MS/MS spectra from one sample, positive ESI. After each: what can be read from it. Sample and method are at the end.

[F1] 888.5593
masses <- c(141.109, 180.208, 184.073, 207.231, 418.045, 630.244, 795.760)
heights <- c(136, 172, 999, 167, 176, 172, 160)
ann <- c(NA, NA, "C5H15NO4P+", NA, NA, NA, NA)
What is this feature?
Ion formula probably C46H83NO13P+. A better scan would help confirm this. The spectrum may be mixed. Eluted at 479 s. CE 30.

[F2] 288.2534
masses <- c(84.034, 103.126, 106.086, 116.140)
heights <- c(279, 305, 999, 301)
ann <- c(NA, NA, "C4H12NO2+", NA)
Identity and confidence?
Likely formula C16H33NO3 ([M+H]+, ion C16H34NO3+). Eluted at 479 s. CE 30.
Candidates for C16H33NO3 [M+H]+, with the chance of each: Lauryl diethanolamide, CCCCCCCCCCCC(=O)N(CCO)CCO 0.32; other 0.68

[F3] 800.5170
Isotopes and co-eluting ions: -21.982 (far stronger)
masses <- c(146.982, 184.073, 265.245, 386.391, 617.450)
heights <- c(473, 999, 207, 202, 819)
ann <- c("C2H5NaO4P+", NA, NA, NA, "C32H67NaO7P+")
Best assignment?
Ion formula probably C44H76NNaO8P+. Class: Glycerophospholipids. A better scan would help confirm this. Eluted at 480 s. CE 30.

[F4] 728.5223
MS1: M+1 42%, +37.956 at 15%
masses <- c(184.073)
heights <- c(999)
ann <- c("C5H15NO4P+")
Identity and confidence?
Likely formula C40H74NO8P ([M+H]+, ion C40H75NO8P+). Eluted at 480 s. CE 30.

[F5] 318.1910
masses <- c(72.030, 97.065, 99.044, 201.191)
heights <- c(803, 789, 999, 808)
ann <- c(NA, "C6H9O+", "C5H7O2+", NA)
What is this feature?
Ion formula probably C15H28NO6+. A better scan would help confirm this. Eluted at 480 s. CE 30.

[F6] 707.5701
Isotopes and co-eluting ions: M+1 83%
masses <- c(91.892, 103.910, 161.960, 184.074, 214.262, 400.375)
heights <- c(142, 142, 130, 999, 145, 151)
ann <- c(NA, NA, NA, "C5H15NO4P+", NA, NA)
Annotation?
A weak lead: PC O-30:1, C38H76NO7P, [M+NH4]+. Eluted at 481 s. CE 30.

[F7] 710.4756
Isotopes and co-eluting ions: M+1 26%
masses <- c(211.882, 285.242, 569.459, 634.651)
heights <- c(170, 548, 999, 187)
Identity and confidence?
Ion formula probably C39H69NO8P+. Eluted at 482 s. CE 30.

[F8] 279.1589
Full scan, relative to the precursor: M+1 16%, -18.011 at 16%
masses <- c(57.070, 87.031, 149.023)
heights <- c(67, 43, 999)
ann <- c("C4H9+", NA, "C8H5O3+")
What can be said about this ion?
Likely formula C16H22O4 ([M+H]+, ion C16H23O4+). Eluted at 482 s. CE 30.
Candidates for C16H22O4 [M+H]+, with the chance of each: Dibutyl phthalate, CCCCOC(=O)c1ccccc1C(=O)OCCCC 0.30; Diisobutyl phthalate, CC(C)COC(=O)c1ccccc1C(=O)OCC(C)C 0.17; Octyl hydrogen phthalate, CCCCCCCCOC(=O)c1ccccc1C(=O)O 0.04; other 0.49

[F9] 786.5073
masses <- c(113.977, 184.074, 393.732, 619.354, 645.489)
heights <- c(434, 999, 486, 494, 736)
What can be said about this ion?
The ion is C45H73NO8P+. A better scan would help confirm this. Eluted at 482 s. CE 30.

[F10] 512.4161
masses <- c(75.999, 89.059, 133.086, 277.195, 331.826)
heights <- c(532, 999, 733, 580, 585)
ann <- c(NA, "C4H9O2+", "C6H13O3+", NA, NA)
What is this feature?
Likely formula C26H54O8 ([M+NH4]+, ion C26H58NO8+). Eluted at 482 s. CE 30.
Candidates for C26H54O8 [M+NH4]+, with the chance of each: Dodecylheptaglycol, CCCCCCCCCCCCOCCOCCOCCOCCOCCOCCOCCO 0.26; CCCCCCOCCOCCOCCOCCOCCOCCOCCOCCCCCC 0.08; CCCCCCCOCCOCCOCCOCCOCCOCCOCCOCCCCC 0.07; other 0.59

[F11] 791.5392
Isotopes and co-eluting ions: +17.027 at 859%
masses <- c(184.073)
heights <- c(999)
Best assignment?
Tentatively CCC=CCC=CCC=CCCCCCCCC(=O)OCC(COP(=O)(O)OCCN(C)C)OC(=O)CCCC=CCC=CCC=CCC=CCCCCC or a related isomer (C45H76NO8P, [M+H]+). Class: Glycerophospholipids. The selected precursor is its M+1 isotope peak. Eluted at 483 s. CE 30.

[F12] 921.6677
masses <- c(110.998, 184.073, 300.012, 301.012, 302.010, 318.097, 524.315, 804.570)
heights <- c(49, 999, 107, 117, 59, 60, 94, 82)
ann <- c(NA, "C5H15NO4P+", NA, NA, NA, "C16H16NO6+", NA, "C50H79NO5P+")
Identity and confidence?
Likely the lipid PC 44:7;O (C52H90NO9P, [M+NH4]+). Eluted at 483 s. CE 30.

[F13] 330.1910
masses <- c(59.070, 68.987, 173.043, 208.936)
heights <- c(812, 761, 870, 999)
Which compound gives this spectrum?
Ion formula probably C16H28NO6+. A better scan would help confirm this. Some main peaks are unassigned, so the spectrum may be mixed. The spectrum may be mixed. Eluted at 484 s. CE 30.

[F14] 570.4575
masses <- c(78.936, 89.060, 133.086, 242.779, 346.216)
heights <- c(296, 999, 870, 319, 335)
ann <- c(NA, "C4H9O2+", "C6H13O3+", NA, NA)
What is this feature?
Likely formula C29H60O9 ([M+NH4]+, ion C29H64NO9+). A better scan would help confirm this. Eluted at 485 s. CE 30.
Candidates for C29H60O9 [M+NH4]+, with the chance of each: CCCCCCCCCCCCCOCCOCCOCCOCCOCCOCCOCCOCCO 0.29; CC(C)CCCCCCCCCCOCCOCCOCCOCCOCCOCCOCCOCCO 0.04; CCCCCCCCCCCCOCC(C)OCCOCCOCCOCCOCCOCCOCCO 0.03; other 0.64

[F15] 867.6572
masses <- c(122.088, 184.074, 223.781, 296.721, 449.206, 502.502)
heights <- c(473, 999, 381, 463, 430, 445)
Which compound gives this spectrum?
Ion formula probably C49H92N2O8P+. A better scan would help confirm this. Eluted at 485 s. CE 30.

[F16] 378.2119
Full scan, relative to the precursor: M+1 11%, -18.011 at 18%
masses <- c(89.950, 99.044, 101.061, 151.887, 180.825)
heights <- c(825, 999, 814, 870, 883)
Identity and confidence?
Ion formula probably C17H32NO8+. A better scan would help confirm this. Some main peaks are unassigned, so the spectrum may be mixed. Eluted at 486 s. CE 30.

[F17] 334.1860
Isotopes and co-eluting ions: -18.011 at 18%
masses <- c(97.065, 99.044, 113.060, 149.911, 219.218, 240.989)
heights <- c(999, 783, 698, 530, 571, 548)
ann <- c("C6H9O+", "C5H7O2+", "C6H9O2+", NA, NA, NA)
Best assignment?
Likely formula C15H24O7 ([M+NH4]+, ion C15H28NO7+). A better scan would help confirm this. Eluted at 486 s. CE 30.

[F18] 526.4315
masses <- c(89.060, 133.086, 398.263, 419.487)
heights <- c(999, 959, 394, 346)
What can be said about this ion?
Ion formula probably C27H60NO8+. Eluted at 487 s. CE 30.

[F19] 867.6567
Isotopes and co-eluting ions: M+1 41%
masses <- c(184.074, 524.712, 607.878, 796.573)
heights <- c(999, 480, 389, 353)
ann <- c("C12H10NO+", NA, NA, "C44H81N2O8P+•")
Best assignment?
Ion formula probably C49H92N2O8P+. Eluted at 487 s. CE 30.

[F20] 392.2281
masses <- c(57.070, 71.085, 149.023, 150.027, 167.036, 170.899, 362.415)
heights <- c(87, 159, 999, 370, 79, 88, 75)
ann <- c("C4H9+", "C5H11+", "C8H5O3+", NA, NA, NA, NA)
What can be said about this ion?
Ion formula probably C18H34NO8+. Another ion of the same compound would help confirm this. The spectrum may be mixed. Eluted at 487 s. CE 30.

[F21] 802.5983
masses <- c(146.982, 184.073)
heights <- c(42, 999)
ann <- c(NA, "C5H15NO4P+")
Best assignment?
A weak lead: PC 36:2;O, C44H84NO9P, [M+H]+. A better scan would help confirm this. The spectrum may be mixed. Eluted at 487 s. CE 30.

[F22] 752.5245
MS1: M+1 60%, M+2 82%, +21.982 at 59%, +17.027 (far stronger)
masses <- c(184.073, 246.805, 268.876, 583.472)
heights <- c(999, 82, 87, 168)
ann <- c("C5H15NO4P+", NA, NA, "C38H63O4+")
Which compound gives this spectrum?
Likely formula C42H74NO8P ([M+H]+, ion C42H75NO8P+). A better scan would help confirm this. Eluted at 487 s. CE 30.

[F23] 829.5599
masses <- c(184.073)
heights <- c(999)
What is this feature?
A weak lead: PC 40:9, C48H78NO8P, [M+H]+. The selected precursor is its M+1 isotope peak. Eluted at 488 s. CE 30.

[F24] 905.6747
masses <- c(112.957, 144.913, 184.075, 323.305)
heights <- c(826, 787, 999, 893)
ann <- c(NA, NA, "C12H10NO+", "C20H39N2O+")
What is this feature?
Likely formula C52H90NO8P ([M+NH4]+, ion C52H94N2O8P+). Eluted at 488 s. CE 30.

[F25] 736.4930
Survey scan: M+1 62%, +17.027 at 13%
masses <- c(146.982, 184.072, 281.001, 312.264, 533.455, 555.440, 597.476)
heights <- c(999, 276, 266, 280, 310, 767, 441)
ann <- c(NA, "C5H15NO4P+", NA, NA, "C34H61O4+", "C36H59O4+", "C38H63NO4+•")
What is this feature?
Ion formula probably C41H71NO8P+. Class: Glycerophospholipids. A better scan would help confirm this. Eluted at 488 s. CE 30.

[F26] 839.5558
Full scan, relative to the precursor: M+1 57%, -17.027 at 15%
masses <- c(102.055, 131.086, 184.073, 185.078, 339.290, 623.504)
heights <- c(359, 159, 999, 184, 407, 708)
ann <- c("C4H8NO2+", "C10H11+", "C5H15NO4P+", NA, NA, NA)
Which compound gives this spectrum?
Ion formula probably C45H80N2O10P+. Another ion of the same compound would help confirm this. Eluted at 489 s. CE 30.

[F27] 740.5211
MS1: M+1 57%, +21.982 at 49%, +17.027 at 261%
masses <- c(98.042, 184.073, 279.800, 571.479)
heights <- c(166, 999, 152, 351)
ann <- c(NA, "C5H15NO4P+", NA, NA)
Annotation?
Likely formula C41H74NO8P ([M+H]+, ion C41H75NO8P+). A better scan would help confirm this. Eluted at 489 s. CE 30.

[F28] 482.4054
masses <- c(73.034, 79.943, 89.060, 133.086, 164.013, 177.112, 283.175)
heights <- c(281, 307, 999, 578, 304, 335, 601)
ann <- c(NA, NA, NA, NA, NA, NA, "C12H27O7+")
Annotation?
Tentatively CCCCCCCCCCCCCOCCOCCOCCOCCOCCOCCO or a related isomer (C25H52O7, [M+NH4]+). Eluted at 490 s. CE 30.
Candidates for C25H52O7 [M+NH4]+, with the chance of each: CCCCCCCCCCCCCOCCOCCOCCOCCOCCOCCO 0.44; other 0.56

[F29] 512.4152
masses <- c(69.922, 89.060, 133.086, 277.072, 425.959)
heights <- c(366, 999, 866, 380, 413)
ann <- c(NA, "C4H9O2+", "C6H13O3+", NA, NA)
Annotation?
Likely formula C26H54O8 ([M+NH4]+, ion C26H58NO8+). Eluted at 490 s. CE 30.
Candidates for C26H54O8 [M+NH4]+, with the chance of each: Dodecylheptaglycol, CCCCCCCCCCCCOCCOCCOCCOCCOCCOCCOCCO 0.27; CCCCCCOCCOCCOCCOCCOCCOCCOCCOCCCCCC 0.09; CCCCCCCOCCOCCOCCOCCOCCOCCOCCOCCCCC 0.06; other 0.58

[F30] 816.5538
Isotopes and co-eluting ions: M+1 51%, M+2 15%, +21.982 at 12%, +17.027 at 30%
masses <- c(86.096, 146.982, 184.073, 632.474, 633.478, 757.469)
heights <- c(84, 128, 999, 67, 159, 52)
ann <- c("C5H12N+", NA, "C5H15NO4P+", NA, NA, NA)
Which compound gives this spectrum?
Ion formula probably C47H79NO8P+. Eluted at 491 s. CE 30.

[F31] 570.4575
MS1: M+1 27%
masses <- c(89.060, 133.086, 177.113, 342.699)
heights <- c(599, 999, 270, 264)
ann <- c("C4H9O2+", "C6H13O3+", "C8H17O4+", NA)
Identity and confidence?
Likely formula C29H60O9 ([M+NH4]+, ion C29H64NO9+). Eluted at 491 s. CE 30.

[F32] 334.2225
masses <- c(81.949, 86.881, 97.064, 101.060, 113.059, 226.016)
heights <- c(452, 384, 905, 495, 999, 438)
ann <- c(NA, NA, "C6H9O+", "C5H9O2+", "C6H9O2+", NA)
What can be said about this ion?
Ion formula probably C16H32NO6+. The spectrum may be mixed. Eluted at 491 s. CE 30.

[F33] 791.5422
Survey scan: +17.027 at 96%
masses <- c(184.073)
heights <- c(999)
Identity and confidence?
Tentatively CCC=CCC=CCC=CCCCCCCCC(=O)OCC(COP(=O)(O)OCCN(C)C)OC(=O)CCCC=CCC=CCC=CCC=CCCCCC or a related isomer (C45H76NO8P, [M+H]+). The selected precursor is its M+1 isotope peak. Eluted at 491 s. CE 30.

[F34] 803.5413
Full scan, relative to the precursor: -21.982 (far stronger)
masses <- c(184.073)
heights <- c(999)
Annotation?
The ion is C44H78NNaO8P+. The selected precursor is its M+1 isotope peak. Eluted at 491 s. CE 30.

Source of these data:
Organism or sample type: Caenorhabditis elegans
Instrument: Thermo Orbitrap ID-X Tribrid
Study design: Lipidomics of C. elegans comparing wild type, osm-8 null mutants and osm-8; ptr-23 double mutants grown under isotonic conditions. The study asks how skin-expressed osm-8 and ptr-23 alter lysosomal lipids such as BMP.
Material: whole worms (day 1 adults)
Genotype: wild type
Time: day 1 adult
Medium: NGM plates with OP50, 51 mM NaCl
Method: positive mode lipidomics, C18
Dataset: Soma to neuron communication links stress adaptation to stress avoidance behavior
